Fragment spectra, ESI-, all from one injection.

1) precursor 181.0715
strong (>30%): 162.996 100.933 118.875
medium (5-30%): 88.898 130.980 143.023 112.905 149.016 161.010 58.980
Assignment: The ion is C6H13O6-. A better scan would help confirm this. Much of the strong signal is not assigned to this ion. The spectrum may be mixed. RT 18.9 min. Collision energy 35.

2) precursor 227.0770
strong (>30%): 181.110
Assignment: The ion is C7H15O8-. This ion alone may not settle the call. Much of the strong signal is not assigned to this ion. The spectrum may be mixed. RT 18.9 min. Collision energy 35.

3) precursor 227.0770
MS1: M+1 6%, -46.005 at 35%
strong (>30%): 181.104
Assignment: The ion is C7H15O8-. This ion alone may not settle the call. Much of the strong signal is not assigned to this ion. RT 19.0 min. Collision energy 35.

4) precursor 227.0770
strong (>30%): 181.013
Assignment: The ion is C7H15O8-. This ion alone may not settle the call. Much of the strong signal is not assigned to this ion. The spectrum may be mixed. RT 19.0 min. Collision energy 35.

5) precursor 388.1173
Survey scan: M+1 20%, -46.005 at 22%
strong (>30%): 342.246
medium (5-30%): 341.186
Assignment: Best ion formula, uncertain: C13H23O13-. What was isolated is the M+1 isotope of that ion. RT 19.1 min. Collision energy 35.

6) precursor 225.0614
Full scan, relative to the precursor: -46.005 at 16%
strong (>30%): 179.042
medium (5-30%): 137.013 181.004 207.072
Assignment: Best ion formula, uncertain: C7H13O8-. A better scan would help confirm this. Much of the strong signal is not assigned to this ion. RT 19.3 min. Collision energy 35.

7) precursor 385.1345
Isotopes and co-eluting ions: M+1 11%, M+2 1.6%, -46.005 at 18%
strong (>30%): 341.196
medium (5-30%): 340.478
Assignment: Best ion formula, uncertain: C14H25O12-. A better scan would help confirm this. Much of the strong signal is not assigned to this ion. RT 19.4 min. Collision energy 35.

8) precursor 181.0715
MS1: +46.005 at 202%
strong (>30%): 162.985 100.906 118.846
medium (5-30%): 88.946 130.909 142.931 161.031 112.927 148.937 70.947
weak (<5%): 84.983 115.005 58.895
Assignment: The ion is C6H13O6-. A better scan would help confirm this. Much of the strong signal is not assigned to this ion. RT 19.5 min. Collision energy 35.

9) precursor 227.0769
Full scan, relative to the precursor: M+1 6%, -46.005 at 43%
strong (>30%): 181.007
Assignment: The ion is C7H15O8-. This ion alone may not settle the call. Much of the strong signal is not assigned to this ion. RT 19.6 min. Collision energy 35.

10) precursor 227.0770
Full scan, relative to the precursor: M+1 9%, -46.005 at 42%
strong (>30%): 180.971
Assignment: The ion is C7H15O8-. This ion alone may not settle the call. Much of the strong signal is not assigned to this ion. RT 19.7 min. Collision energy 35.

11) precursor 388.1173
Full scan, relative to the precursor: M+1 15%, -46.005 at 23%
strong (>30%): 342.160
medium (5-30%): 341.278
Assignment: Best ion formula, uncertain: C13H23O13-. What was isolated is the M+1 isotope of that ion. RT 19.7 min. Collision energy 35.

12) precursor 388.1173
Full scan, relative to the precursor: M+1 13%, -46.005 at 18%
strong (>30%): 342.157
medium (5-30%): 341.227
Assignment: Best ion formula, uncertain: C13H23O13-. What was isolated is the M+1 isotope of that ion. RT 19.7 min. Collision energy 35.

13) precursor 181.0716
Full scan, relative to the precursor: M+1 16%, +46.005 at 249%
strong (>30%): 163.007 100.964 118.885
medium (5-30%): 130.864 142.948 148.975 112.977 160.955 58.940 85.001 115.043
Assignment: Best ion formula, uncertain: C6H13O6-. Much of the strong signal is not assigned to this ion. RT 20.0 min. Collision energy 35.

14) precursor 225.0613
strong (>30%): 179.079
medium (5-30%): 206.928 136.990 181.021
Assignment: Best ion formula, uncertain: C7H13O8-. A better scan would help confirm this. Much of the strong signal is not assigned to this ion. The spectrum may be mixed. RT 20.0 min. Collision energy 35.

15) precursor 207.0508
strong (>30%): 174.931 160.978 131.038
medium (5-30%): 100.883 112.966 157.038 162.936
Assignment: Best ion formula, uncertain: C7H11O7-. A better scan would help confirm this. Much of the strong signal is not assigned to this ion. The spectrum may be mixed. RT 20.0 min. Collision energy 35.

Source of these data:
Listed for the study as a whole: Petroselinum crispum, blank sample
Instrument: LTQ-FT (Thermo Fisher Scientific)
Sample metadata: treatment: cultivation shelf grown; tissue: root; organism: Petroselinum crispum
Project: LC-MS analysis of parsley
Repository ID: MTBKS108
